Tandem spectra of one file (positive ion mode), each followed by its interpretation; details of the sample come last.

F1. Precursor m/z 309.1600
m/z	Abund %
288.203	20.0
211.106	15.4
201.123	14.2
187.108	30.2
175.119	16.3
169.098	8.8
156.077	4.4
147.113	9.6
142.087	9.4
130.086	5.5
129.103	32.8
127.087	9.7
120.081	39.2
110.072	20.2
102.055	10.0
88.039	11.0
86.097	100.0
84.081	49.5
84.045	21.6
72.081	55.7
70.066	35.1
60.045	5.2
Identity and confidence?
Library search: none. Candidate ion formulas, none certain: C19H21N2O2+ (score 0.37, explains 72%). Low-mass fragments fit 147.113 C6H15N2O2+, 142.087 C7H12NO2+, 130.086 C6H12NO2+, 127.087 C6H11N2O+, 120.081 C8H10N+, 110.072 C5H8N3+, 102.055 C4H8NO2+, 88.039 C3H6NO2+, 86.097 C5H12N+, 84.081 C5H10N+, 84.045 C4H6NO+, 72.081 C4H10N+, 70.066 C4H8N+, 60.045 C2H6NO+. Possible markers: 120.081 (phenylalanine immonium), 110.072 (histidine immonium), 86.097 (leucine or isoleucine immonium). RT 1.0 min.

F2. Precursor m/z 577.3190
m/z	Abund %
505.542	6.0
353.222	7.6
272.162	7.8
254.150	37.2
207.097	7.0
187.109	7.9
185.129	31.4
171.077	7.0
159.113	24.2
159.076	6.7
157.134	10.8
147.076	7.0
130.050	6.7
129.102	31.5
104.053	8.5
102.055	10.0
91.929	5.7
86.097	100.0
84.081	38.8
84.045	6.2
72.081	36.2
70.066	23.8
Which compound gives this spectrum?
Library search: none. Candidate ion formulas, none certain: C24H45N6O10+ (score 0.30, explains 96%). Low-mass fragments fit 171.077 C7H11N2O3+, 159.113 C7H15N2O2+, 157.134 C8H17N2O+, 147.076 C5H11N2O3+, 130.050 C5H8NO3+, 102.055 C4H8NO2+, 86.097 C5H12N+, 84.081 C5H10N+, 84.045 C4H6NO+, 72.081 C4H10N+, 70.066 C4H8N+. Possible markers: 86.097 (leucine or isoleucine immonium), 84.081 (lysine or pipecolate immonium), 70.066 (proline immonium). RT 1.5 min.

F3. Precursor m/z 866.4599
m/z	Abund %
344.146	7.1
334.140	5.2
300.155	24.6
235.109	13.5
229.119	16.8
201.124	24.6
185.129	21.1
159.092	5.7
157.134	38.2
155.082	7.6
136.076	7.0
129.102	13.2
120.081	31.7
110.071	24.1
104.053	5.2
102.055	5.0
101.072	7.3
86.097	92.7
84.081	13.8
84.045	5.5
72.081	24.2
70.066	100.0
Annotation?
Ion formula probably C39H64N9O13+. This ion alone may not settle the call. RT 3.4 min.
Peaks:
- 334.140 C16H20N3O5+
- 300.155 C13H22N3O5+
- 235.109 C12H15N2O3+
- 201.124 C9H17N2O3+
- 185.129 C9H17N2O2+
- 159.092 C10H11N2+
- 157.134 C8H17N2O+
- 155.082 C7H11N2O2+
- 136.076 C8H10NO+
- 120.081 C8H10N+
- 110.071 C5H8N3+
- 102.055 C4H8NO2+
- 101.072 C4H9N2O+
- 86.097 C5H12N+
- 84.081 C5H10N+
- 84.045 C4H6NO+
- 72.081 C4H10N+
- 70.066 C4H8N+

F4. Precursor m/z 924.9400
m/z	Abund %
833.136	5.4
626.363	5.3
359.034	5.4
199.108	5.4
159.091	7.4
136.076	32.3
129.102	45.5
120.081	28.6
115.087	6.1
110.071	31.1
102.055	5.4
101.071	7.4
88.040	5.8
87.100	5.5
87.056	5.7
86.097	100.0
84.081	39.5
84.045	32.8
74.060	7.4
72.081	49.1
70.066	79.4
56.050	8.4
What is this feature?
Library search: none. Formula: undetermined. Low-mass fragments fit 159.091 C10H11N2+, 136.076 C8H10NO+, 120.081 C8H10N+, 115.087 C5H11N2O+, 110.071 C5H8N3+, 102.055 C4H8NO2+, 101.071 C4H9N2O+, 88.040 C3H6NO2+, 87.056 C3H7N2O+, 86.097 C5H12N+, 84.081 C5H10N+, 84.045 C4H6NO+, 74.060 C3H8NO+, 72.081 C4H10N+, 70.066 C4H8N+, 56.050 C3H6N+. Possible markers: 136.076 (tyrosine immonium), 120.081 (phenylalanine immonium), 110.071 (histidine immonium). RT 4.3 min.

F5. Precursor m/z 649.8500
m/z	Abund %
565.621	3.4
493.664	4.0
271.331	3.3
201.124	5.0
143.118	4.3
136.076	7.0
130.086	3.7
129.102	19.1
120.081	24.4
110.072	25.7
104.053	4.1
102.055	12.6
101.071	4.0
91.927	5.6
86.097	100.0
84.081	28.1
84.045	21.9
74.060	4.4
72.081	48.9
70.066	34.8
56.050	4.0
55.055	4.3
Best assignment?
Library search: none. Formula: undetermined. Low-mass fragments fit 136.076 C8H10NO+, 120.081 C8H10N+, 110.072 C5H8N3+, 102.055 C4H8NO2+, 86.097 C5H12N+, 84.081 C5H10N+, 84.045 C4H6NO+, 72.081 C4H10N+, 70.066 C4H8N+. Possible markers: 120.081 (phenylalanine immonium), 110.072 (histidine immonium), 86.097 (leucine or isoleucine immonium). RT 4.4 min.

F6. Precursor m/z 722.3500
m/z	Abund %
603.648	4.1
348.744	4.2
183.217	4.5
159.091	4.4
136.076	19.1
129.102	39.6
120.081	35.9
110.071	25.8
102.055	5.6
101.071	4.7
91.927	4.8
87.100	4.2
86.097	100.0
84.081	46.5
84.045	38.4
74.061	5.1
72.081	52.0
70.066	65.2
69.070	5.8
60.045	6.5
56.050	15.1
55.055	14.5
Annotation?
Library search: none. Candidate ion formulas, none certain: C35H52N3O13+ (score 0.14, explains 90%). Low-mass fragments fit 136.076 C8H10NO+, 120.081 C8H10N+, 110.071 C5H8N3+, 102.055 C4H8NO2+, 86.097 C5H12N+, 84.081 C5H10N+, 84.045 C4H6NO+, 74.061 C3H8NO+, 72.081 C4H10N+, 70.066 C4H8N+, 69.070 C5H9+, 60.045 C2H6NO+, 56.050 C3H6N+, 55.055 C4H7+. Possible markers: 136.076 (tyrosine immonium), 120.081 (phenylalanine immonium), 110.071 (histidine immonium). RT 4.7 min.

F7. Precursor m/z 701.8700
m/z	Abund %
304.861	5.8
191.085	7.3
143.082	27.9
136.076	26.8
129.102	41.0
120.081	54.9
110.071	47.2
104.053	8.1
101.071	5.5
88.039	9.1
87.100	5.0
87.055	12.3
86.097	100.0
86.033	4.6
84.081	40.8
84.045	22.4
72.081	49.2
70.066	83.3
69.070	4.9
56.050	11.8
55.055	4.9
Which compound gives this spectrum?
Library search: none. Formula: undetermined. Low-mass fragments fit 143.082 C6H11N2O2+, 136.076 C8H10NO+, 120.081 C8H10N+, 110.071 C5H8N3+, 101.071 C4H9N2O+, 88.039 C3H6NO2+, 87.055 C3H7N2O+, 86.097 C5H12N+, 84.081 C5H10N+, 84.045 C4H6NO+, 72.081 C4H10N+, 70.066 C4H8N+, 56.050 C3H6N+. Possible markers: 136.076 (tyrosine immonium), 120.081 (phenylalanine immonium), 110.071 (histidine immonium). RT 5.1 min.

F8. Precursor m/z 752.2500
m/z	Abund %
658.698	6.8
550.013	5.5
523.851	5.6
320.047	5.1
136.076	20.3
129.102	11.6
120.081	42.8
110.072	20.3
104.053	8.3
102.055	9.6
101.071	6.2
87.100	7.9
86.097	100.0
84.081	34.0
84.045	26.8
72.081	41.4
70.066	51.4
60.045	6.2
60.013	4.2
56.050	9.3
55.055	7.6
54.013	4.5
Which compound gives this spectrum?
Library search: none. Formula: undetermined. Low-mass fragments fit 136.076 C8H10NO+, 120.081 C8H10N+, 110.072 C5H8N3+, 102.055 C4H8NO2+, 101.071 C4H9N2O+, 86.097 C5H12N+, 84.081 C5H10N+, 84.045 C4H6NO+, 72.081 C4H10N+, 70.066 C4H8N+, 60.045 C2H6NO+, 56.050 C3H6N+, 55.055 C4H7+. Possible markers: 136.076 (tyrosine immonium), 120.081 (phenylalanine immonium), 110.072 (histidine immonium). RT 5.3 min.

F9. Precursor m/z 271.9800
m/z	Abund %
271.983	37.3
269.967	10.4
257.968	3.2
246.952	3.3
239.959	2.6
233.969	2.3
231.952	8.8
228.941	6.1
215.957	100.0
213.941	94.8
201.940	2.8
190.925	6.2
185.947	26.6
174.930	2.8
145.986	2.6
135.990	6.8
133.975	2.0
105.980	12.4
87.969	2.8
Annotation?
Likely inorganic or metal-containing ion. RT 6.7 min.

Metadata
Sample origin: Mus musculus
Acquired on: Q Exactive
Run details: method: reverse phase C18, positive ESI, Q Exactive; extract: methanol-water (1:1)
Data set: ABX 3D Mouse Plates 1-16
